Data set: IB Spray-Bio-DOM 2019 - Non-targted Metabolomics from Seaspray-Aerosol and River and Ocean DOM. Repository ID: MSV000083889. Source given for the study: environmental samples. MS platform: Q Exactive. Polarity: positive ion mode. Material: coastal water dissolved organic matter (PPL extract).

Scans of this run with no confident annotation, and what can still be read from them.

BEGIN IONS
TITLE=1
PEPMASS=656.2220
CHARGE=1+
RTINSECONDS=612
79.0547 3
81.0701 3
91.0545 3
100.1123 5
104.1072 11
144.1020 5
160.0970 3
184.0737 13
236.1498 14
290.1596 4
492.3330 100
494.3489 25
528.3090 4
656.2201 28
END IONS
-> Small ions: 144.1020 C7H14NO2+, 104.1072 C5H14NO+, 100.1123 C6H14N+.

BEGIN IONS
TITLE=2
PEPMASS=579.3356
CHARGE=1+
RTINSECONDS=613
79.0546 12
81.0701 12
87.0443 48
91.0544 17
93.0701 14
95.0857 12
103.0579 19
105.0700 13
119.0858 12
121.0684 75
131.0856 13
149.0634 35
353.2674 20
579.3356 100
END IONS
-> Ranked ion formulas (unconfirmed): C32H51O7S+ (score 0.84, explains 90%). If C32H51O7S+: peaks explained: 149.0634 C6H13O2S+, 131.0856 C10H11+, 121.0684 C5H13OS+, 119.0858 C9H11+, 105.0700 C8H9+, 103.0579 C5H11S+, 95.0857 C7H11+, 93.0701 C7H9+, 91.0544 C7H7+, 87.0443 C4H7O2+, 81.0701 C6H9+, 79.0546 C6H7+.

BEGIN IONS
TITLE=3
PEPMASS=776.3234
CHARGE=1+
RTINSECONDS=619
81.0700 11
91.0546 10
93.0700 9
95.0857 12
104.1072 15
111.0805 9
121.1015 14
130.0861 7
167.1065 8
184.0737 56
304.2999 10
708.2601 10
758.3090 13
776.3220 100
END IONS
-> Precursor loses C5H8 to 708.2601. Small ions: 130.0861 C6H12NO2+, 121.1015 C9H13+, 111.0805 C7H11O+, 104.1072 C5H14NO+, 95.0857 C7H11+, 93.0700 C7H9+, 91.0546 C7H7+, 81.0700 C6H9+. Possible markers: 104.1072 (choline), 91.0546 (benzyl or tropylium).

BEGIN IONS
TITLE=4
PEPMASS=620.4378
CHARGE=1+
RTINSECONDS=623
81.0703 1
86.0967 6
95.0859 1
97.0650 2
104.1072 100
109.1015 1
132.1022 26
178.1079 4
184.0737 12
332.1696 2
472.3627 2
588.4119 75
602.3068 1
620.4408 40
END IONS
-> The ion is C32H62NO10+. This scan alone may not settle the call. Confidence 0.91.
Peak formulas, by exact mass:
  184.0737 C9H12O4+•
  588.4119 C31H58NO9+ (loss of CH4O)
  620.4408 C32H62NO10+ (precursor)

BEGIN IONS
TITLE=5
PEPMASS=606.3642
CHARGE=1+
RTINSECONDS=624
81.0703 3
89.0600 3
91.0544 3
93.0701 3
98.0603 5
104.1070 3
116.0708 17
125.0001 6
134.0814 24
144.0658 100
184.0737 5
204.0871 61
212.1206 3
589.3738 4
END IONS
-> Small ions: 144.0658 C6H10NO3+, 134.0814 C5H12NO3+, 116.0708 C5H10NO2+, 98.0603 C5H8NO+. Ranked ion formulas (unconfirmed): C33H52NO9+ (score 0.71, explains 86%).

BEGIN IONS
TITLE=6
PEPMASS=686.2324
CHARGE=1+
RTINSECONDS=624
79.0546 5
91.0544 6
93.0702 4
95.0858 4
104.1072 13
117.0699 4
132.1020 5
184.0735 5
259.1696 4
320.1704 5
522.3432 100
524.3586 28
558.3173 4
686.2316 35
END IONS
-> Small ions: 132.1020 C6H14NO2+, 104.1072 C5H14NO+, 91.0544 C7H7+, 79.0546 C6H7+.

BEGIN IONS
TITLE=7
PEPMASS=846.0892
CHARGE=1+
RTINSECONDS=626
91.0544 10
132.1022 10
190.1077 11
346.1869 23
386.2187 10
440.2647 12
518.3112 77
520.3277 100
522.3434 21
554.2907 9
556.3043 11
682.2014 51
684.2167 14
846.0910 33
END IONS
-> Small ions: 132.1022 C6H14NO2+, 91.0544 C7H7+.

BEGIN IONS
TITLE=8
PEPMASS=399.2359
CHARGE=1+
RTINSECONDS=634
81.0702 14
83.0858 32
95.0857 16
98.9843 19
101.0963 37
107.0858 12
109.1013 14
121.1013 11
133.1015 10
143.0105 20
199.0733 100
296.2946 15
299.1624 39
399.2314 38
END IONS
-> Small ions: 133.1015 C10H13+, 121.1013 C9H13+, 109.1013 C8H13+, 107.0858 C8H11+, 101.0963 C6H13O+, 95.0857 C7H11+, 83.0858 C6H11+, 81.0702 C6H9+. Ranked ion formulas (unconfirmed): C19H36NaO7+ (score 0.13, explains 95%).
